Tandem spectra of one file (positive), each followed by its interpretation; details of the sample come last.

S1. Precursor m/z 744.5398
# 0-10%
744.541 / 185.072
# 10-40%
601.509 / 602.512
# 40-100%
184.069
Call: Best ion formula, uncertain: C41H77NO8P+. What was isolated is the M+2 isotope of that ion. Eluted at 9.7 min.

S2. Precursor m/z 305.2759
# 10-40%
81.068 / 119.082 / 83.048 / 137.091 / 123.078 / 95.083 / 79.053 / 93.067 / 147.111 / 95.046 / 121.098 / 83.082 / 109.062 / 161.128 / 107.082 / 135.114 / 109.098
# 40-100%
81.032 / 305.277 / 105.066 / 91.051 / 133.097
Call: By mass alone: 79.053 C6H7+. Eluted at 9.1 min.

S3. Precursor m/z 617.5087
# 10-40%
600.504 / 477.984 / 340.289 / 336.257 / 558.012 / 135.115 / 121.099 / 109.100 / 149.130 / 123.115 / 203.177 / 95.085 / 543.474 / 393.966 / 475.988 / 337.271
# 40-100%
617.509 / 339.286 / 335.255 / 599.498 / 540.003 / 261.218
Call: By mass alone: 135.115 C10H15+, 109.100 C8H13+, 95.085 C7H11+. Eluted at 10.8 min.

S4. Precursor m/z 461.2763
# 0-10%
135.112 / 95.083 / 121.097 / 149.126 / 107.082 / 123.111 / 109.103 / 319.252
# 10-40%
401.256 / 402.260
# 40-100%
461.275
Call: By mass alone: 135.112 C5H15N2O2+, 121.097 C4H13N2O2+. Eluted at 9.2 min.

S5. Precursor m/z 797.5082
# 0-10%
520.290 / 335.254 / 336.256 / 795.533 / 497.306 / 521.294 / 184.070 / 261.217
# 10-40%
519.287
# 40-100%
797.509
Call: Best ion formula, uncertain: C45H75NaO8P+. Another ion of the same compound would help confirm this. Confidence 0.78. Eluted at 10.2 min.

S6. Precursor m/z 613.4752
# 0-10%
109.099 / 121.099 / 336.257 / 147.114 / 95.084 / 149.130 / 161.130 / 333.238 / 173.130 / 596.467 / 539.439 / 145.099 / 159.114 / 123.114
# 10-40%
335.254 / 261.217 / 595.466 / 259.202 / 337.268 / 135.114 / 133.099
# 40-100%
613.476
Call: By mass alone: 95.084 C7H11+. Eluted at 10.2 min.

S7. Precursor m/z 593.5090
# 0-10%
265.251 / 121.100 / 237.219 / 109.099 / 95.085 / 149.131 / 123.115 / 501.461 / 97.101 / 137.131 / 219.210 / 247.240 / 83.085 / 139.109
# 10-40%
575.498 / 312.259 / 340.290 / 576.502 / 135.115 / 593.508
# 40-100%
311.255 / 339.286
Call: By mass alone: 149.131 C11H17+, 121.100 C9H13+, 95.085 C7H11+. Eluted at 10.6 min.

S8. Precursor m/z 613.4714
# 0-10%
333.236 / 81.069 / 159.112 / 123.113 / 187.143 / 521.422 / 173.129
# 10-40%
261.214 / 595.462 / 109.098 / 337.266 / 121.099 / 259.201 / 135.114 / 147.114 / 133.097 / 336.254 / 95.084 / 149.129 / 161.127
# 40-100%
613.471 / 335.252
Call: By mass alone: 81.069 C6H9+. Eluted at 9.6 min.

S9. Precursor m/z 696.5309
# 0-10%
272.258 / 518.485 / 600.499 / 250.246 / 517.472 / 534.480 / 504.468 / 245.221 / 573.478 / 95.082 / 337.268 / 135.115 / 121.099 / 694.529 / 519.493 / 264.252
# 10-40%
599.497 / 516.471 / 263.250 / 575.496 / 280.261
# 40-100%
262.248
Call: Candidate ion formulas, none certain: C38H76NNaO6P+ (90% of fragment height). Eluted at 10.0 min.

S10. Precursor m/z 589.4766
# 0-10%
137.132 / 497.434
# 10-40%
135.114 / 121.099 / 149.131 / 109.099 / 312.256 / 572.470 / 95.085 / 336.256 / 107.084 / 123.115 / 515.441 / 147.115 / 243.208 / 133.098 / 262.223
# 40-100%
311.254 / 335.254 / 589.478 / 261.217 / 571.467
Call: By mass alone: 149.131 C11H17+, 137.132 C10H17+, 95.085 C7H11+. Eluted at 10.4 min.

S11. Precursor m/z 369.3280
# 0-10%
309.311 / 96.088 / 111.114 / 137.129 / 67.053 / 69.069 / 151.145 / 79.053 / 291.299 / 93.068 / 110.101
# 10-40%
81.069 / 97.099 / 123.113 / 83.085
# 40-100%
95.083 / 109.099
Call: By mass alone: 83.085 C6H11+, 81.069 C6H9+, 79.053 C6H7+, 69.069 C5H9+, 67.053 C5H7+. Eluted at 9.5 min.

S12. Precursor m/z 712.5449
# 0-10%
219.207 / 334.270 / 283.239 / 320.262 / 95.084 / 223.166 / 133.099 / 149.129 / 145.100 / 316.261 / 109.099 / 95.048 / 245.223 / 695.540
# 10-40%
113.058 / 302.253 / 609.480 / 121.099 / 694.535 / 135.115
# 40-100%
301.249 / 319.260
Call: By mass alone: 145.100 C11H13+, 135.115 C10H15+, 95.084 C7H11+. Eluted at 11.0 min.

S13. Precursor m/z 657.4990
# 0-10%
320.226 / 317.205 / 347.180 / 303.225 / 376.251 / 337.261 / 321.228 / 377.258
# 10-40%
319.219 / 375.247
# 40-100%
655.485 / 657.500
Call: Best ion formula, uncertain: C39H68NaO6+. What was isolated is the M+2 isotope of that ion. Confidence 0.61. Eluted at 10.8 min.

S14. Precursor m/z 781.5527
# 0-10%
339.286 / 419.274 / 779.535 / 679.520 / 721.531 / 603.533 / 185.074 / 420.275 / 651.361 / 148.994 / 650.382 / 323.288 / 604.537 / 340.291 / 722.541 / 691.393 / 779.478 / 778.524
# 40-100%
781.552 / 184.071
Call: Best ion formula, uncertain: C44H79NO8P+. What was isolated is the M+1 isotope of that ion. Eluted at 11.0 min.

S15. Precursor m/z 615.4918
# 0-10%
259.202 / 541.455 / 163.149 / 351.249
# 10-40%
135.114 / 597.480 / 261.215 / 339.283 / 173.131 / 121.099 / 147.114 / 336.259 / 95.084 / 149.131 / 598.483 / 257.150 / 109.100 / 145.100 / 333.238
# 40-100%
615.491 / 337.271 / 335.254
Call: Best ion formula, uncertain: C37H68NaO5+. Another ion of the same compound would help confirm this. Confidence 0.51. Eluted at 10.5 min.
Annotated peaks: 615.491 = precursor | 597.480 = C37H66NaO4+ loss of H2O | 541.455 = C34H62NaO3+ loss of C3H6O2 | 339.283 = C19H40NaO3+ | 335.254 = C19H36NaO3+ | 333.238 = C19H34NaO3+ | 259.202 = C16H28NaO+ | 257.150 = C15H22NaO2+ | 173.131 = C13H17+ | 149.131 = C11H17+ | 145.100 = C11H13+ | 109.100 = C8H13+ | 95.084 = C7H11+

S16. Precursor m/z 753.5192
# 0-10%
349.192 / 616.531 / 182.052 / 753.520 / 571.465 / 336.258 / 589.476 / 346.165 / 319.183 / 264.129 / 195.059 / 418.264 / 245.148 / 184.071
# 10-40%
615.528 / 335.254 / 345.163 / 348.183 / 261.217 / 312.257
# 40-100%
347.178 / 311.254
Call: Candidate ion formulas, none certain: C41H74N2O8P+ (95% of fragment height). Eluted at 10.4 min.

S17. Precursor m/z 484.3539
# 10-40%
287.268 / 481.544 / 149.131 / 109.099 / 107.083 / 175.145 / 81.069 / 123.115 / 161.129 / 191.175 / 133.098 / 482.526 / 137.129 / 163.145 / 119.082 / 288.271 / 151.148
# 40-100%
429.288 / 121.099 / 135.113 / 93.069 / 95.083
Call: By mass alone: 151.148 C11H19+, 149.131 C11H17+, 93.069 C7H9+, 81.069 C6H9+. Eluted at 9.6 min.

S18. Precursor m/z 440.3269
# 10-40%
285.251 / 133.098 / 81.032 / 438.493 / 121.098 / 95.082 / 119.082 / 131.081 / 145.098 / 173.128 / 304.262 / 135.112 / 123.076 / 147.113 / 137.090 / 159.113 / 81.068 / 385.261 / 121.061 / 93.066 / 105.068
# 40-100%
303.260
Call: By mass alone: 135.112 C5H15N2O2+. Eluted at 9.2 min.

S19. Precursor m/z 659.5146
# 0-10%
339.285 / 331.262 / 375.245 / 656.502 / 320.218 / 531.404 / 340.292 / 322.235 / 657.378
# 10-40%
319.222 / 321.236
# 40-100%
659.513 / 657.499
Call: Best ion formula, uncertain: C39H70NaO6+. Eluted at 11.1 min.

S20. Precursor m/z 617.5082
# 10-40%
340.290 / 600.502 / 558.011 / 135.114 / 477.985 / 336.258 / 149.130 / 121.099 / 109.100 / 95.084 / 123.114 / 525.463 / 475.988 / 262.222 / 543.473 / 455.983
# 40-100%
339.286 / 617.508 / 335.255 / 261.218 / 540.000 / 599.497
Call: By mass alone: 95.084 C7H11+. Eluted at 10.3 min.

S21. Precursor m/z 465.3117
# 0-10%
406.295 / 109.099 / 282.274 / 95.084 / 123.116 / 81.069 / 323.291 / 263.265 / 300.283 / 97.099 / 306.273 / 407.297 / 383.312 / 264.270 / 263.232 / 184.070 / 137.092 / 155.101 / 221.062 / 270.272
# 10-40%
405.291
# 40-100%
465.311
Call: By mass alone: 123.116 C9H15+, 95.084 C7H11+, 81.069 C6H9+. Eluted at 9.9 min.

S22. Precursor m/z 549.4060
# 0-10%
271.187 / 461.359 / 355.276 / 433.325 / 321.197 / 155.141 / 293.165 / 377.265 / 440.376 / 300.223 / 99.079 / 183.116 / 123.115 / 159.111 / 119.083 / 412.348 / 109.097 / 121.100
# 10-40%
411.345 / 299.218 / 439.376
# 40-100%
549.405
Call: By mass alone: 121.100 C9H13+. Eluted at 11.3 min.

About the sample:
Source given for the study: food metagenome
Instrument: maXis
Sample: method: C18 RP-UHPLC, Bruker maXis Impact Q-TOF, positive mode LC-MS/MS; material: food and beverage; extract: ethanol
Data set: Global Foodomics dataset 3500
Repository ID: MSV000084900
